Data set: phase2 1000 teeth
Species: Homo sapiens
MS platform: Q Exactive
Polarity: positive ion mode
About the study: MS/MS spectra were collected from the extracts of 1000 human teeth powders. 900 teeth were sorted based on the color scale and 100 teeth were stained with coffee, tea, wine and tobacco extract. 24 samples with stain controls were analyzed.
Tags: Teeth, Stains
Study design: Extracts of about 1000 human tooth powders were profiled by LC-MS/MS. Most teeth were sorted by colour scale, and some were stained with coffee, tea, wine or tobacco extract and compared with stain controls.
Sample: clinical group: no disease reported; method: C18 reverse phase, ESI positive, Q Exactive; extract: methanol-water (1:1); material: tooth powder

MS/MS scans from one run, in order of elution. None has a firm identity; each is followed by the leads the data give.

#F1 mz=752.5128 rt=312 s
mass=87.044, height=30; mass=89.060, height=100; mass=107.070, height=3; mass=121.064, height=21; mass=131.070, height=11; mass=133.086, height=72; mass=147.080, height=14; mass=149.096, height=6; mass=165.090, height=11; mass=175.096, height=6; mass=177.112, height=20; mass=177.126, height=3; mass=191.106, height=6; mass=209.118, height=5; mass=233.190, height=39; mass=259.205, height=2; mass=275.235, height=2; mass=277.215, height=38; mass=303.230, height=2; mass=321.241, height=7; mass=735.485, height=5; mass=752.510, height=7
[M+NH4]+ of C38H70O13; best candidate, uncertain: CC(C)(C)CC(C)(C)c1ccc(OCCOCCOCCOCCOCCOCCOCCOCCOCCOCCOCCOCCO)cc1. Estimated probability 0.59.
Assigned peaks: 752.510 = C38H74NO13+ precursor | 735.485 = C38H71O13+ | 321.241 = C20H33O3+ | 277.215 = C18H29O2+ | 233.190 = C16H25O+ | 191.106 = C12H15O2+ | 177.112 = C8H17O4+ | 175.096 = C8H15O4+ | 165.090 = C10H13O2+ | 149.096 = C10H13O+ | 147.080 = C10H11O+ | 133.086 = C6H13O3+ | 131.070 = C6H11O3+ | 121.064 = C8H9O+ | 89.060 = C4H9O2+ | 87.044 = C4H7O2+
Possible structures for C38H70O13 [M+NH4]+ (probability): CC(C)(C)CC(C)(C)c1ccc(OCCOCCOCCOCCOCCOCCOCCOCCOCCOCCOCCOCCO)cc1 0.59 | CCCCCCCCc1ccc(OCCOCCOCCOCCOCCOCCOCCOCCOCCOCCOCCOCCO)cc1 0.08 | other 0.33

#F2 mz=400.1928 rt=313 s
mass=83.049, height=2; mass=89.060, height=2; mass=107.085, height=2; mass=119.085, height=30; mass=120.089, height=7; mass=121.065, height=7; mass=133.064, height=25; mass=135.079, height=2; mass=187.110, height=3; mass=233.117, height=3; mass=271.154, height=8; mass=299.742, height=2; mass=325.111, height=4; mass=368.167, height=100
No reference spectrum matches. No confident formula. Precursor loses CH4O to 368.167. Low-mass fragments fit 121.065 C8H9O+, 119.085 C9H11+.

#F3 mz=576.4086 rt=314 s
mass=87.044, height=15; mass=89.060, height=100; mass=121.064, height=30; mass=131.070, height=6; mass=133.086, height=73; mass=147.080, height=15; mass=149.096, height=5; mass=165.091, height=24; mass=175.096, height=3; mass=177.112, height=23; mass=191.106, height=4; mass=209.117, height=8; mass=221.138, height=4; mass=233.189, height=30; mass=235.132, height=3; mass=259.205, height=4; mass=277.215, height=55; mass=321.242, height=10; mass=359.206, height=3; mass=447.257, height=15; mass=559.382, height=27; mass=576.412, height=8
[M+NH4]+ of C30H54O9; best candidate, uncertain: Anapoe-X-114, CC(C)(C)CC(C)(C)c1ccc(OCCOCCOCCOCCOCCOCCOCCOCCO)cc1. Estimated probability 0.53.
Assigned peaks: 576.412 = C30H58NO9+ precursor | 559.382 = C30H55O9+ | 447.257 = C22H39O9+ | 277.215 = C18H29O2+ | 259.205 = C18H27O+ | 233.189 = C16H25O+ | 221.138 = C10H21O5+ | 209.117 = C12H17O3+ | 191.106 = C12H15O2+ | 177.112 = C8H17O4+ | 165.091 = C10H13O2+ | 149.096 = C10H13O+ | 147.080 = C10H11O+ | 133.086 = C6H13O3+ | 131.070 = C6H11O3+ | 121.064 = C8H9O+ | 89.060 = C4H9O2+ | 87.044 = C4H7O2+
Possible structures for C30H54O9 [M+NH4]+ (probability): Anapoe-X-114, CC(C)(C)CC(C)(C)c1ccc(OCCOCCOCCOCCOCCOCCOCCOCCO)cc1 0.53 | CCCCCCCCc1ccc(OCCOCCOCCOCCOCCOCCOCCOCCO)cc1 0.11 | other 0.36

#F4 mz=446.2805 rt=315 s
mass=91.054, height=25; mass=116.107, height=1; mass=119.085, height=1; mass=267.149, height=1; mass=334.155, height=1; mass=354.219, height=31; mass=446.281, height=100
[M]+ of C27H41ClNO2; best candidate, uncertain: Strepthonium A, CC(C)(C)CC(C)(C)c1ccc(OCCOCC[N+](C)(C)Cc2ccccc2)c(Cl)c1. Class: Benzene and substituted derivatives. Estimated probability 0.65.
Assigned peaks: 446.281 = C27H41ClNO2+ precursor | 354.219 = C20H33ClNO2+ | 91.054 = C7H7+
Possible structures for C27H41ClNO2 [M]+ (probability): Strepthonium A, CC(C)(C)CC(C)(C)c1ccc(OCCOCC[N+](C)(C)Cc2ccccc2)c(Cl)c1 0.65 | other 0.35

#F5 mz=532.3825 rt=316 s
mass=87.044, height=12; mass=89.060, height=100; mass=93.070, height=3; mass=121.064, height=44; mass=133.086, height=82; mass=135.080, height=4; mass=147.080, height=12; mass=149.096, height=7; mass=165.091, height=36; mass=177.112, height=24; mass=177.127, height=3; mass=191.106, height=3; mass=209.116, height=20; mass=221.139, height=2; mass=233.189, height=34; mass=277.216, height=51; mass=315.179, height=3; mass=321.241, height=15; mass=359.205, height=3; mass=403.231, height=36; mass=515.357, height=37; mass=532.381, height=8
[M+NH4]+ of C28H50O8, probably CC(C)(C)CC(C)(C)c1ccc(OCCOCCOCCOCCOCCOCCOCCO)cc1. Estimated probability 0.74.
Assigned peaks: 532.381 = C28H54NO8+ precursor | 515.357 = C28H51O8+ | 403.231 = C20H35O8+ (piece *c1ccc(OCCOCCOCCOCCOCCOCCOCCO)cc1) | 277.216 = C18H29O2+ (piece *CCOCCOc1ccc(C(C)(C)CC(C)(C)C)cc1) | 233.189 = C16H25O+ (piece *CCOc1ccc(C(C)(C)CC(C)(C)C)cc1) | 209.116 = C12H17O3+ | 165.091 = C10H13O2+ | 149.096 = C10H13O+ | 147.080 = C10H11O+ | 121.064 = C8H9O+ | 87.044 = C4H7O2+
Possible structures for C28H50O8 [M+NH4]+ (probability): CC(C)(C)CC(C)(C)c1ccc(OCCOCCOCCOCCOCCOCCOCCO)cc1 0.74 | other 0.26

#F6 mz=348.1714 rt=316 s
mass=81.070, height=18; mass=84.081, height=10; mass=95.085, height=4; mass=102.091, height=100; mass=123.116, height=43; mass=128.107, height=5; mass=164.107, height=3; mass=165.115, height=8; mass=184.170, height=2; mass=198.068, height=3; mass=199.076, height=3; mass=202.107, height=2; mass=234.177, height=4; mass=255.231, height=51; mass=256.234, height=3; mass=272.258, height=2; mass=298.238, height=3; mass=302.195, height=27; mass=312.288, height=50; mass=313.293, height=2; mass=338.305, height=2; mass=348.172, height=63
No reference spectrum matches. No confident formula. Low-mass fragments fit 128.107 C7H14NO+, 123.116 C9H15+, 102.091 C5H12NO+, 84.081 C5H10N+, 81.070 C6H9+.

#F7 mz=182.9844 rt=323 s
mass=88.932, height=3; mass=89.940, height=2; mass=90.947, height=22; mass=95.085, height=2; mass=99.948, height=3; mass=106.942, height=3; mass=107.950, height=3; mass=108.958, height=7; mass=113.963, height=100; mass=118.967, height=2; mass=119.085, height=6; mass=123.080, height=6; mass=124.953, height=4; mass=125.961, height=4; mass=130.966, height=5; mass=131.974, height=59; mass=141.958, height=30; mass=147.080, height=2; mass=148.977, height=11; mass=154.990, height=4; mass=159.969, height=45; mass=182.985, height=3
Likely inorganic or metal-containing ion. Estimated probability 0.80.

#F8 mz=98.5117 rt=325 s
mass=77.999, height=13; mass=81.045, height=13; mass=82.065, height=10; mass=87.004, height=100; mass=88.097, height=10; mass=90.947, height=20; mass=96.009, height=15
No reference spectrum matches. No confident formula.

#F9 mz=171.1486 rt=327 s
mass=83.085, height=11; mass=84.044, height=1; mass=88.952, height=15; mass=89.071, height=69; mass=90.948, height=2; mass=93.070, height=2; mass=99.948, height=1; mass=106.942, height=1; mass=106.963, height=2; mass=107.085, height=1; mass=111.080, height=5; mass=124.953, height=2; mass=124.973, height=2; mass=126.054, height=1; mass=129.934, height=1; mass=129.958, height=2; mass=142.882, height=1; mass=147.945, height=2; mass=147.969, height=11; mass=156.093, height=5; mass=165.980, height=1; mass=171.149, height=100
Likely formula C9H18N2O ([M+H]+, ion C9H19N2O+). Estimated probability 0.81.
Assigned peaks: 171.149 = C9H19N2O+ precursor | 111.080 = C7H11O+ | 89.071 = C3H9N2O+ | 83.085 = C6H11+

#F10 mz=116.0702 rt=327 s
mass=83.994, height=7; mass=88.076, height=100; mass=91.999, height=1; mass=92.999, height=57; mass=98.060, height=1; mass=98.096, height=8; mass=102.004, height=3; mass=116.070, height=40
Likely formula C5H9NO2 ([M+H]+, ion C5H10NO2+). A better scan would help confirm this. Estimated probability 0.84.
Assigned peaks: 116.070 = C5H10NO2+ precursor | 88.076 = C4H10NO+

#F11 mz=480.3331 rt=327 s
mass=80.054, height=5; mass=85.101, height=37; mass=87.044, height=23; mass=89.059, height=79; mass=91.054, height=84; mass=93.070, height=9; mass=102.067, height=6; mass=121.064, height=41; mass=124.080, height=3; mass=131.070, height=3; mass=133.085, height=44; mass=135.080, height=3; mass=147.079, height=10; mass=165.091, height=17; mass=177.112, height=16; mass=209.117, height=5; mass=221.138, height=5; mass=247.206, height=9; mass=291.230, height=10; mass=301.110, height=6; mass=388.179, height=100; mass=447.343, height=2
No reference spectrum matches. No confident formula. Low-mass fragments fit 165.091 C10H13O2+, 133.085 C6H13O3+, 121.064 C8H9O+, 93.070 C7H9+, 91.054 C7H7+, 89.059 C4H9O2+, 87.044 C4H7O2+, 85.101 C6H13+. Often a marker: 133.085 (polyethylene glycol unit), 91.054 (benzyl or tropylium), 89.059 (polyethylene glycol unit); isomers are possible.

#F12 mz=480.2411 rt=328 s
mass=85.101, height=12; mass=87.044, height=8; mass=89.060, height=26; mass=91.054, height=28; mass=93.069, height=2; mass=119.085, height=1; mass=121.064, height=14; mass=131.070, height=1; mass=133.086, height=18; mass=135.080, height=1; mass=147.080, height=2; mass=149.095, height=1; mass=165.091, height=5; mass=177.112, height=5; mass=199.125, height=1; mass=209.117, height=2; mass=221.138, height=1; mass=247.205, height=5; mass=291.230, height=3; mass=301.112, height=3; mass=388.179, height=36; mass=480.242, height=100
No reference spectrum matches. Formula candidates: C21H38NO11+ (score 0.32, explains 100%). Low-mass fragments fit 165.091 C10H13O2+, 133.086 C6H13O3+, 121.064 C8H9O+, 93.069 C7H9+, 91.054 C7H7+, 89.060 C4H9O2+, 87.044 C4H7O2+, 85.101 C6H13+. Often a marker: 133.086 (polyethylene glycol unit), 91.054 (benzyl or tropylium), 89.060 (polyethylene glycol unit); isomers are possible.

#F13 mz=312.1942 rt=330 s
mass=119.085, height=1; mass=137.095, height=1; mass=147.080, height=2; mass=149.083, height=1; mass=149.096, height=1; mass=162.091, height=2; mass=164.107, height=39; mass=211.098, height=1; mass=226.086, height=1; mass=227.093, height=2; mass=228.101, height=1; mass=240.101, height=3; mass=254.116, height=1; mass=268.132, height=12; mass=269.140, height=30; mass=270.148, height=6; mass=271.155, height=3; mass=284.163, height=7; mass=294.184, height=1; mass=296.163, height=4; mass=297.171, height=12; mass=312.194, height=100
[M+H]+ of C20H25NO2; a weak lead is CC1=CC(=O)C(C(C)C)=CC1=Nc1cc(C(C)C)c(O)cc1C or something close to it. Estimated probability 0.51.
Assigned peaks: 312.194 = C20H26NO2+ precursor | 297.171 = C19H23NO2+• | 296.163 = C19H22NO2+ | 284.163 = C18H22NO2+ | 270.148 = C17H20NO2+ | 269.140 = C17H19NO2+• | 268.132 = C17H18NO2+ | 240.101 = C15H14NO2+ | 164.107 = C10H14NO+ | 162.091 = C10H12NO+ | 147.080 = C10H11O+
Possible structures for C20H25NO2 [M+H]+ (probability): CC1=CC(=O)C(C(C)C)=CC1=Nc1cc(C(C)C)c(O)cc1C 0.41 | other 0.59

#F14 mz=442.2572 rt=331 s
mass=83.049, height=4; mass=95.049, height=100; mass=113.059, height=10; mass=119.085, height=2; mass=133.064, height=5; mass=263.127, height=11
Best ion formula, uncertain: C26H36NO5+. A better scan would help confirm this. Estimated probability 0.79.
Assigned peaks: 263.127 = C15H19O4+ | 133.064 = C9H9O+ | 113.059 = C6H9O2+ | 95.049 = C6H7O+ | 83.049 = C5H7O+

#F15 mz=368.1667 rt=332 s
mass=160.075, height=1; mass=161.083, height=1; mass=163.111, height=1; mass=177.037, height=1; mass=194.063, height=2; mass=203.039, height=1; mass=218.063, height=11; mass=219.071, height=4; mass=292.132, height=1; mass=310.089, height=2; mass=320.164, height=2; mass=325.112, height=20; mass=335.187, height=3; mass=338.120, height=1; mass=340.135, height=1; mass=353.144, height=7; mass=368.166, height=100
Likely formula C22H25NO2S ([M+H]+, ion C22H26NO2S+). Estimated probability 0.81.
Assigned peaks: 368.166 = C22H26NO2S+ precursor | 353.144 = C21H23NO2S+• | 338.120 = C20H20NO2S+ | 335.187 = C22H25NO2+• | 325.112 = C19H19NO2S+• | 320.164 = C21H22NO2+ | 310.089 = C18H16NO2S+ | 292.132 = C19H18NO2+ | 219.071 = C12H13NOS+• | 218.063 = C12H12NOS+ | 194.063 = C10H12NOS+
